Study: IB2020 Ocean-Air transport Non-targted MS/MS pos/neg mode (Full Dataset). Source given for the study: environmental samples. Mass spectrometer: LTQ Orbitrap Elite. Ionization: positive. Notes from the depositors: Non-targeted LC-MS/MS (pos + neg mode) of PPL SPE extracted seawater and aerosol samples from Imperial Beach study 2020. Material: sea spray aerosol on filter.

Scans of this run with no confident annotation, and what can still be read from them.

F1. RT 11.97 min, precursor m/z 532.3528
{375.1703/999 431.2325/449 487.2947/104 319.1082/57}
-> Mass differences fit C2H7N to 487.2947. Tentative formulas, best first: C31H51NO4P+, score 0.20. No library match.

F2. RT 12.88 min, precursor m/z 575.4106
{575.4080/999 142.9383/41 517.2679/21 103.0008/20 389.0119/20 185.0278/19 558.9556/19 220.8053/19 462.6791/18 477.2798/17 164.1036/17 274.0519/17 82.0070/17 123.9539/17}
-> Ion formula probably C29H60NaO9+. Another ion of the same compound would help confirm this.

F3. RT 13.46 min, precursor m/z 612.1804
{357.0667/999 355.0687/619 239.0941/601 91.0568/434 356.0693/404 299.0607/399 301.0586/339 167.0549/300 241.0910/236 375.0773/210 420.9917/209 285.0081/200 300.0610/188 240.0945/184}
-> Formula: undetermined. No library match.

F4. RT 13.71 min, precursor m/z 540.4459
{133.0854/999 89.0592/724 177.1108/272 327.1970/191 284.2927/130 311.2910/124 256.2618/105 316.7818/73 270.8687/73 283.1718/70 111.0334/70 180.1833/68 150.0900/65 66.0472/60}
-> [M+NH4]+ of C28H58O8; a weak lead is CCCCCCCCCCCCCCOCCOCCOCCOCCOCCOCCOCCO or something close to it. Class: Organooxygen compounds.
Candidates for C28H58O8 [M+NH4]+, with the chance of each: 0.57 CCCCCCCCCCCCCCOCCOCCOCCOCCOCCOCCOCCO; 0.43 none of these
